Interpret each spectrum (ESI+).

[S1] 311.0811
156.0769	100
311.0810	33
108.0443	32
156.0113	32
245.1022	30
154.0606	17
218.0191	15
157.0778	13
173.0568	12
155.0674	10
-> Likely Sulfadimethoxine, COc1cc(NS(=O)(=O)c2ccc(N)cc2)nc(OC)n1 (C12H14N4O4S, [M+H]+). Class: Benzene and substituted derivatives. It comes off at 3.8 min.
Chance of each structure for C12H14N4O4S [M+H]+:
Sulfadimethoxine, COc1cc(NS(=O)(=O)c2ccc(N)cc2)nc(OC)n1: 76%
sulphamoprine, COc1cc(OC)nc(NS(=O)(=O)c2ccc(N)cc2)n1: 9%
Sulfadoxine, COc1ncnc(NS(=O)(=O)c2ccc(N)cc2)c1OC: 5%
not listed: 10%
Peak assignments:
108.0443 C6H6NO+
154.0606 C6H8N3O2+
156.0113 C6H6NO2S+
156.0769 C6H10N3O2+
245.1022 C12H13N4O2+ (H2O2S lost)
311.0810 C12H15N4O4S+ (precursor)

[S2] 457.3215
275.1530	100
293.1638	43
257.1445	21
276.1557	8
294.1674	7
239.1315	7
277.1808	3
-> Candidate ion formulas, none certain: C31H41N2O+, score 0.47. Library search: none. It comes off at 7.0 min.

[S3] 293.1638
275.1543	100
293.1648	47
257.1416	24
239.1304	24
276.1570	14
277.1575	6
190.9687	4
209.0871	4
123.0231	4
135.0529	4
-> Mass differences fit H2O to 275.1543. Candidate ion formulas, none certain: C19H21N2O+, score 0.92. If right, neutral C19H20N2O, [M+H]+. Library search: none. It comes off at 7.0 min.

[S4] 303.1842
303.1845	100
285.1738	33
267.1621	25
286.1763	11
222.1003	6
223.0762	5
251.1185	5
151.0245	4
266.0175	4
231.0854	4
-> Mass differences fit H2O to 285.1738, 2 H2O to 267.1621. No formula scored well. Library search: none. It comes off at 7.8 min.

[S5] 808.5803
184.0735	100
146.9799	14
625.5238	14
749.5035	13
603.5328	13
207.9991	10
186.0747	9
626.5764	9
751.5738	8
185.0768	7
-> Best ion formula, uncertain: C44H84NNaO8P+. Class: Glycerophospholipids. It comes off at 8.2 min.
Peak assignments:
207.9991 C3H8NNaO6P+

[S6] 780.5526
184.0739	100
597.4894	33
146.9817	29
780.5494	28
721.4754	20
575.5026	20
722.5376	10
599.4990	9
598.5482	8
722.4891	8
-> Best ion formula, uncertain: C42H80NNaO8P+. Class: Glycerophospholipids. It comes off at 8.6 min.
Peak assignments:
146.9817 C2H5NaO4P+
597.4894 C39H65O4+
599.4990 C37H68NaO4+
721.4754 C39H71NaO8P+ (C3H9N lost)
780.5494 C42H80NNaO8P+ (precursor)

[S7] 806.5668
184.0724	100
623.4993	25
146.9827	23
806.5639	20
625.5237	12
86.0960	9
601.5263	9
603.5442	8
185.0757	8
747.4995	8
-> C46H81NO8P+; most likely C46H80NO8P as [M+H]+. No structure assigned. Class: Glycerophospholipids. It comes off at 8.9 min.
Peak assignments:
86.0960 C5H12N+
184.0724 C5H15NO4P+
623.4993 C34H72O7P+
625.5237 C44H67NO+•
747.4995 C43H72O8P+ (C3H9N lost)
806.5639 C46H81NO8P+ (precursor)

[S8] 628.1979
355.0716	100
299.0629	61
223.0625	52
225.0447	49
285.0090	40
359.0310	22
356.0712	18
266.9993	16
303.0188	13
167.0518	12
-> Likely siloxane background ion. It comes off at 9.1 min.

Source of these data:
Species: Homo sapiens
Instrument: maXis
Study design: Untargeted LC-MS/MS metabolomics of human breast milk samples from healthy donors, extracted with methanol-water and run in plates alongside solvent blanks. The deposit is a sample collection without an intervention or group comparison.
Sample metadata: method: positive ESI, C18 RP-UPLC, maXis Impact, 10 uL injection; clinical group: healthy; extract: methanol-water (4:1); material: breast milk
Accession: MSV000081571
